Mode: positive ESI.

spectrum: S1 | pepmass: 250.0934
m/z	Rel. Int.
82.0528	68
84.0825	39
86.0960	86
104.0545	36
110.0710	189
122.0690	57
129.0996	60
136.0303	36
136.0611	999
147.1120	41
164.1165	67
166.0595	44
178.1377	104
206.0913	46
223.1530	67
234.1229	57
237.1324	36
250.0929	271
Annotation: Tentative composition C10H12N5O3+. Confidence 0.59. RT = 0.5 min.
Assigned peaks: 250.0929 = precursor; 136.0611 = C5H6N5+ (C5H6O3 lost); 110.0710 = C5H8N3+ (C5H4N2O3 lost)

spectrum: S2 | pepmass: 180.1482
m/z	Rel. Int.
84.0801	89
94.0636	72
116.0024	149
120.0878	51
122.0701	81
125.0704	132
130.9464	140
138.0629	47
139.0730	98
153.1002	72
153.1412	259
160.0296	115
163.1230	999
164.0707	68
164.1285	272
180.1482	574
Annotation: Tentative composition C10H18N3+. This scan alone may not settle the call. RT = 0.8 min

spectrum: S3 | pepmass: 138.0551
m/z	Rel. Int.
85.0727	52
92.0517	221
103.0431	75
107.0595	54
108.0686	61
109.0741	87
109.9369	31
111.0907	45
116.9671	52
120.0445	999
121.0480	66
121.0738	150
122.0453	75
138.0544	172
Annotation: Tentative composition C7H8NO2+. This ion alone may not settle the call. Confidence 0.82. RT = 1.6 min.
Assigned peaks: 138.0544 = precursor; 120.0445 = C7H6NO+ (H2O lost)

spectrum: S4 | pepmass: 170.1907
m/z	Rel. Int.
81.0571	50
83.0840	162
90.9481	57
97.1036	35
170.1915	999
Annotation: Tentative composition C11H24N+. May be an in-source fragment. RT = 3.1 min

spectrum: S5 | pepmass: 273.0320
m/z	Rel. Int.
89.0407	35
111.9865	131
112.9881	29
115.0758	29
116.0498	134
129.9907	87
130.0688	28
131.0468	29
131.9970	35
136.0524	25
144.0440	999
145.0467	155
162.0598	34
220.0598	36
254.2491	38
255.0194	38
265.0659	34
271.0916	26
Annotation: C13H9N2O3S+; most likely C13H8N2O3S as [M+H]+. No structure assigned. This scan alone may not settle the call. Confidence 0.79. RT = 3.1 min.
Candidates for C13H8N2O3S [M+H]+, with the chance of each: Indolokine A5, O=C(O)c1csc(C(=O)c2c[nH]c3ccccc23)n1 (27%); 1H-indole-3-carbonyl 1,3-thiazole-4-carboxylate, O=C(OC(=O)c1c[nH]c2ccccc12)c1cscn1 (13%); something else (60%)
Assigned peaks: 144.0440 = C9H6NO+ (C4H3NO2S lost); 116.0498 = C8H6N+ (C5H3NO3S lost)

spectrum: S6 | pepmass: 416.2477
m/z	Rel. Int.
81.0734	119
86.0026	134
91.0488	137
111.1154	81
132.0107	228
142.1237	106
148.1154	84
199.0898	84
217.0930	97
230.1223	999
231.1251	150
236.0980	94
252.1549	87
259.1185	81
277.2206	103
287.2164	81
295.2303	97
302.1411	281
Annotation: Small ions: 142.1237 C8H16NO+. RT = 3.2 min

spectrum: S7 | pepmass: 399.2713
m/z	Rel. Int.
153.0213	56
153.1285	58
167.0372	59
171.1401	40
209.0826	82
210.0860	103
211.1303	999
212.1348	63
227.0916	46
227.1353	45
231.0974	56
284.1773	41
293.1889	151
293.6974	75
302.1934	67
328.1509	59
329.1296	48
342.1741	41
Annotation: Tentative composition C20H40NaO6+. Confidence 0.59. RT = 3.3 min.
Assigned peaks: 211.1303 = C10H20NaO3+ (C10H20O3 lost)

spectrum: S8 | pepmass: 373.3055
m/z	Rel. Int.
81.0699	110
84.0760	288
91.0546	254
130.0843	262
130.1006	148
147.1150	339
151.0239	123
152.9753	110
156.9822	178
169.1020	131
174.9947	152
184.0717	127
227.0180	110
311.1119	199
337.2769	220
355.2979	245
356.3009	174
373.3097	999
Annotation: Small ions: 169.1020 C13H13+, 91.0546 C7H7+, 81.0699 C6H9+. RT = 3.3 min

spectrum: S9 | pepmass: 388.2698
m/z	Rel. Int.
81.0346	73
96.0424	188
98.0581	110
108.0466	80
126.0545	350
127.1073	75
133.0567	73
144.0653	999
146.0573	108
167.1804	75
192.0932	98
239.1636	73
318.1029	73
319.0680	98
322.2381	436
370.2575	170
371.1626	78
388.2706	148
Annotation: Tentative composition C20H38NO6+. Confidence 0.84. RT = 3.4 min.
Assigned peaks: 388.2706 = precursor; 370.2575 = C20H36NO5+ (H2O lost); 322.2381 = C19H32NO3+ (CH6O3 lost); 239.1636 = C14H23O3+ (C6H15NO3 lost); 167.1804 = C12H23+; 144.0653 = C6H10NO3+; 126.0545 = C6H8NO2+; 81.0346 = C5H5O+

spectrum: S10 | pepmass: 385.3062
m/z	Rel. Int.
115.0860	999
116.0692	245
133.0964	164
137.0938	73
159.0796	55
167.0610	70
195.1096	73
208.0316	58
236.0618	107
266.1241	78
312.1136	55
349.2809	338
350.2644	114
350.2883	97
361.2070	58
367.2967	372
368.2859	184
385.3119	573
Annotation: Losses from the precursor: H2O to 367.2967. Small ions: 133.0964 C5H13N2O2+, 116.0692 C5H10NO2+, 115.0860 C5H11N2O+. RT = 3.5 min

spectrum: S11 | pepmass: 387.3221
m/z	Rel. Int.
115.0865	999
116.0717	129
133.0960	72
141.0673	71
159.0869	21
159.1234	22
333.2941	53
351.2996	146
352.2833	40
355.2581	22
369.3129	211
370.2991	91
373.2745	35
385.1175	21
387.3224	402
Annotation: [M+H]+ of C21H42N2O4; a weak lead is 3-hydroxyhexadecanoyl ornithine, CCCCCCCCCCCCCC(O)CC(=O)NC(CCCN)C(=O)O or something close to it. Class: Carboxylic acids and derivatives. Confidence 0.61. RT = 3.7 min.
Candidates for C21H42N2O4 [M+H]+, with the chance of each: 3-hydroxyhexadecanoyl ornithine, CCCCCCCCCCCCCC(O)CC(=O)NC(CCCN)C(=O)O (61%); something else (39%)
Assigned peaks: 387.3224 = precursor; 369.3129 = C21H41N2O3+ (H2O lost); 351.2996 = C21H39N2O2+ (2 H2O lost); 133.0960 = C5H13N2O2+; 116.0717 = C5H10NO2+; 115.0865 = C5H11N2O+

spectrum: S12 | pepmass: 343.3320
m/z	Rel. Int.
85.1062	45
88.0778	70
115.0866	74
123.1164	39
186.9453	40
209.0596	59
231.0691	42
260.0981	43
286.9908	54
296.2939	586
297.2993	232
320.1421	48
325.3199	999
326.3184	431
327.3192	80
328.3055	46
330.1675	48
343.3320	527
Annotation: Tentative composition C20H43N2O2+. Confidence 0.83. RT = 4.2 min.
Assigned peaks: 325.3199 = C20H41N2O+ (H2O lost); 296.2939 = C19H38NO+ (CH5NO lost); 115.0866 = C5H11N2O+

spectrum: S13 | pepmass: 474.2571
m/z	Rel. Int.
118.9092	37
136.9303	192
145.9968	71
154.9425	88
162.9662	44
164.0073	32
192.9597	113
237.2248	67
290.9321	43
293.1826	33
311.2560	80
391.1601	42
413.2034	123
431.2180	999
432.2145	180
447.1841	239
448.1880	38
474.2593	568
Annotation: Likely the lipid LPE 16:1 (C21H42NO7P, [M+Na]+). Confidence 0.75. RT = 4.3 min.
Assigned peaks: 474.2593 = precursor; 432.2145 = C18H36NNaO7P+ (C3H6 lost); 431.2180 = C19H37NaO7P+ (C2H5N lost); 413.2034 = C19H35NaO6P+ (C2H7NO lost); 145.9968 = C2H6NNaO3P+

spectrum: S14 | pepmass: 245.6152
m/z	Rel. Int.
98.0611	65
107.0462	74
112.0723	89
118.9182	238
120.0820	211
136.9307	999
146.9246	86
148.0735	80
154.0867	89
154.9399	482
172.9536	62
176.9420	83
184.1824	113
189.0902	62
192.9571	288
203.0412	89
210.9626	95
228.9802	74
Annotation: Reads as inorganic or metal-containing ion. This scan alone may not settle the call. Confidence 0.55. RT = 4.3 min

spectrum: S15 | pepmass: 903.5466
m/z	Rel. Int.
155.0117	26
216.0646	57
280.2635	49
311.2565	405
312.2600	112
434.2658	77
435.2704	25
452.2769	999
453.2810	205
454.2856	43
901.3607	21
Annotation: Tentative composition C42H85N2O14P2+. Confidence 0.82. RT = 4.3 min.
Assigned peaks: 311.2565 = C19H35O3+; 280.2635 = C18H34NO+

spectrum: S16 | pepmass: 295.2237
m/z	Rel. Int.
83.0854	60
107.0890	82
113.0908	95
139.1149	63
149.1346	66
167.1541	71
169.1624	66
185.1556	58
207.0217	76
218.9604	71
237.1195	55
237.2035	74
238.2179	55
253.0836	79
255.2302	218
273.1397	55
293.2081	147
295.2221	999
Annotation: Small ions: 83.0854 C6H11+. RT = 4.6 min

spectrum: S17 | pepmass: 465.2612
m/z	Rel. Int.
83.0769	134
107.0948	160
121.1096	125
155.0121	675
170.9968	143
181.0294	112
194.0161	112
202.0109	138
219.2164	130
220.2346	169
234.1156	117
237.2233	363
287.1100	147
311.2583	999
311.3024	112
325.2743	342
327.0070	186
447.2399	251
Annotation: A weak lead: LPG 16:1, C22H43O9P, [M+H-H2O]+. RT = 4.7 min

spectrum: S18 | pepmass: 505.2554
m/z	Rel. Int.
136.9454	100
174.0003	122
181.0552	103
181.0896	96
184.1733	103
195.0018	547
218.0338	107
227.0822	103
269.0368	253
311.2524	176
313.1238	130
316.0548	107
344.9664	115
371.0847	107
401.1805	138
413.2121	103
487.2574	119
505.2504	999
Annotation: Composition C22H43NaO9P+; not identified further. This ion alone may not settle the call. RT = 4.7 min

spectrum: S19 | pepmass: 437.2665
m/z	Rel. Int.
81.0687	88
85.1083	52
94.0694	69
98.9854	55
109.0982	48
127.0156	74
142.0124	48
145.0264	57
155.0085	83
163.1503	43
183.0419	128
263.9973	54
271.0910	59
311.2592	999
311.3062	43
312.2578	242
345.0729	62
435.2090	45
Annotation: Tentative composition C21H42O7P+. Class: Glycerophospholipids. Confidence 0.68. RT = 5.4 min.
Assigned peaks: 311.2592 = C19H35O3+ (C2H7O4P lost); 183.0419 = C5H12O5P+; 145.0264 = C2H10O5P+; 127.0156 = C2H8O4P+; 81.0687 = C6H9+

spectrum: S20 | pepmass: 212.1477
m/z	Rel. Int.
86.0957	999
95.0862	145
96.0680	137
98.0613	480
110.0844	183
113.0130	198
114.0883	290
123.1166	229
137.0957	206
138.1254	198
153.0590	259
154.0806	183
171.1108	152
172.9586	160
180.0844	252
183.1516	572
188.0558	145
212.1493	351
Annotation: Tentative composition C11H19N2O2+. The selected precursor is its M+1 isotope peak. RT = 5.9 min

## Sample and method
Species named by the depositors: Homo sapiens
Acquired on: maXis
Medium: reinforced clostridial medium
Strain: Achromobacter xylosoxidans C54
Method: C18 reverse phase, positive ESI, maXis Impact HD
Setting: aerobic
Extract: SPE, 100% methanol elution
Material: culture supernatant
Title: HMP cultures full set
